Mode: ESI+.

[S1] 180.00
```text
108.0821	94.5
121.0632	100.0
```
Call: Likely inorganic or metal-containing ion. This scan alone may not settle the call. Elutes at 6.6 min.

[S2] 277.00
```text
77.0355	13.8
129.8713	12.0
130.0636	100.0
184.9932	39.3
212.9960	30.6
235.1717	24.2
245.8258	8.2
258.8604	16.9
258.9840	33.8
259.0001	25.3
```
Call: Likely inorganic or metal-containing ion. This scan alone may not settle the call. Elutes at 6.4 min.

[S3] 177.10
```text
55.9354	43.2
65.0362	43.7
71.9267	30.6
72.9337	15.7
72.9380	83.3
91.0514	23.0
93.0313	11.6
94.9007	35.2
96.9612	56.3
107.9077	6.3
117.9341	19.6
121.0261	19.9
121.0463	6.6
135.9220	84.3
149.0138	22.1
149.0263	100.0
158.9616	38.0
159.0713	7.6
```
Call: Likely inorganic or metal-containing ion. This scan alone may not settle the call. Elutes at 6.2 min.

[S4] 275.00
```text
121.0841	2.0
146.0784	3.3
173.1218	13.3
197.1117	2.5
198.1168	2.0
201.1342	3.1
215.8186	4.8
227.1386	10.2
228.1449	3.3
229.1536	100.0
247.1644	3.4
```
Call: Likely inorganic or metal-containing ion. This scan alone may not settle the call. Elutes at 6.1 min.

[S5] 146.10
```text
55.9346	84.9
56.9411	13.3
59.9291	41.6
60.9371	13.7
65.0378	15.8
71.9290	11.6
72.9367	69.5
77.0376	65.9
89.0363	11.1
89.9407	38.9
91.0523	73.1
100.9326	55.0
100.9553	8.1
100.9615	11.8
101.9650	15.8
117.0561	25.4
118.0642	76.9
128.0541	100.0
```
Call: Likely inorganic or metal-containing ion. This scan alone may not settle the call. Elutes at 6.4 min.

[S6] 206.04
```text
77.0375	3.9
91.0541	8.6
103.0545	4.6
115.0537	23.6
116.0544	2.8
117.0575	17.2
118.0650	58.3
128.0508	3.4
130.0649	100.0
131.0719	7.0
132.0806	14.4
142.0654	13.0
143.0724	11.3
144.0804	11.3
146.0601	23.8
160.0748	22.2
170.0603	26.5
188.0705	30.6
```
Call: Unknown. Elutes at 6.4 min.

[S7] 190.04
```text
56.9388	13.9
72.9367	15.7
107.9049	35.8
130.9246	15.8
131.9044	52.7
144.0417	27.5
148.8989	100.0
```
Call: Likely inorganic or metal-containing ion. This scan alone may not settle the call. Elutes at 6.3 min.

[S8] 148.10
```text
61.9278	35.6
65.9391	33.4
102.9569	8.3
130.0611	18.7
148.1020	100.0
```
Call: Likely inorganic or metal-containing ion. This scan alone may not settle the call. Elutes at 6.3 min.

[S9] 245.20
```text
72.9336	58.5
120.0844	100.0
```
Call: Likely inorganic or metal-containing ion. This scan alone may not settle the call. Elutes at 6.6 min.

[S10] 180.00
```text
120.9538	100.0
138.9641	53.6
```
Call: Likely inorganic or metal-containing ion. This scan alone may not settle the call. Elutes at 6.1 min.

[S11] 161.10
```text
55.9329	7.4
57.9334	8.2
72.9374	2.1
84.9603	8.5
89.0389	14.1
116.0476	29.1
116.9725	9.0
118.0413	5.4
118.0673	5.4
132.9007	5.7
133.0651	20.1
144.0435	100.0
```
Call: Likely inorganic or metal-containing ion. This scan alone may not settle the call. Elutes at 6.6 min.

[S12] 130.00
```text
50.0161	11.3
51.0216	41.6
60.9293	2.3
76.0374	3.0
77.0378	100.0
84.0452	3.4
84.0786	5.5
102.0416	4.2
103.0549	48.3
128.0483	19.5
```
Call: Likely inorganic or metal-containing ion. This scan alone may not settle the call. Elutes at 6.4 min.

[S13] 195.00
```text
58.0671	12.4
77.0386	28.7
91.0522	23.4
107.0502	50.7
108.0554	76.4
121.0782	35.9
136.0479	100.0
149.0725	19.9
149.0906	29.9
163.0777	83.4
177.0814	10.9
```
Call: No annotation. Elutes at 6.2 min.

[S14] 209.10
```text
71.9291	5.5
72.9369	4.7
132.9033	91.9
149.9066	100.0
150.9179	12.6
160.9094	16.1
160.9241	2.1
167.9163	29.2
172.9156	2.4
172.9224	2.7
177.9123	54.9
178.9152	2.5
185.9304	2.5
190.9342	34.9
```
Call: Likely inorganic or metal-containing ion. The spectrum may be mixed. Elutes at 6.6 min.

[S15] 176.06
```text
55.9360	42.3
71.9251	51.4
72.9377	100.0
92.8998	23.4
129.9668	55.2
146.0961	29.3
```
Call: Likely inorganic or metal-containing ion. Elutes at 6.7 min.

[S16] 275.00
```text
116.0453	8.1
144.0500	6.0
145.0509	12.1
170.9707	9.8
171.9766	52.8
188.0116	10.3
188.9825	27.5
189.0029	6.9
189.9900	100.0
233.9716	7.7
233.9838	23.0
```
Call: Likely inorganic or metal-containing ion. This scan alone may not settle the call. Elutes at 6.6 min.

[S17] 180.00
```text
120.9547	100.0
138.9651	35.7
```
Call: Likely inorganic or metal-containing ion. This scan alone may not settle the call. Elutes at 6.3 min.

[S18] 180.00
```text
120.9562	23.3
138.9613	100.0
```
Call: Likely inorganic or metal-containing ion. This scan alone may not settle the call. Elutes at 6.4 min.

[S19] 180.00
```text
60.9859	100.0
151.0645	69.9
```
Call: Likely inorganic or metal-containing ion. This scan alone may not settle the call. Elutes at 6.4 min.

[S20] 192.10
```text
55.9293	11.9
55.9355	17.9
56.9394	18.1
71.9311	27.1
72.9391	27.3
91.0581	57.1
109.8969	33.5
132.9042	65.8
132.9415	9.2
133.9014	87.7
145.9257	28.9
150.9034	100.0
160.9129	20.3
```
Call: Likely inorganic or metal-containing ion. Elutes at 6.4 min.

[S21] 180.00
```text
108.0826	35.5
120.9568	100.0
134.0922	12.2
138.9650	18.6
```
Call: Likely inorganic or metal-containing ion. This scan alone may not settle the call. Elutes at 6.5 min.

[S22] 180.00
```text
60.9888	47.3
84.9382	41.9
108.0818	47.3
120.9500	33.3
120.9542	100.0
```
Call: Likely inorganic or metal-containing ion. This scan alone may not settle the call. Elutes at 6.2 min.

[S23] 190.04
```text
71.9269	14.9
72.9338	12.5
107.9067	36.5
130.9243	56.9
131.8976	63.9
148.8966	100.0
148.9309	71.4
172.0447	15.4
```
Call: Likely inorganic or metal-containing ion. Elutes at 6.7 min.

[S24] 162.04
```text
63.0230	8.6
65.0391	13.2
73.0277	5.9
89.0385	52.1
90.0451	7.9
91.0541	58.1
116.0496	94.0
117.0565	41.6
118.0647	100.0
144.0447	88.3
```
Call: Not annotated. Elutes at 6.7 min.

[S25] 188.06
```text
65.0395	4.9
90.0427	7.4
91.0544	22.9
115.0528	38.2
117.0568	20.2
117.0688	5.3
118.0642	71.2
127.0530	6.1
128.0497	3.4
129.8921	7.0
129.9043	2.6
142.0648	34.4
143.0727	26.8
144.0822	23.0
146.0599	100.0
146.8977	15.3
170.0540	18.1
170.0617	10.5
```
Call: Likely inorganic or metal-containing ion. This scan alone may not settle the call. Elutes at 6.4 min.

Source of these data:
Acquired on: ABI Sciex 5600 TripleTOF
Run type: standard
Run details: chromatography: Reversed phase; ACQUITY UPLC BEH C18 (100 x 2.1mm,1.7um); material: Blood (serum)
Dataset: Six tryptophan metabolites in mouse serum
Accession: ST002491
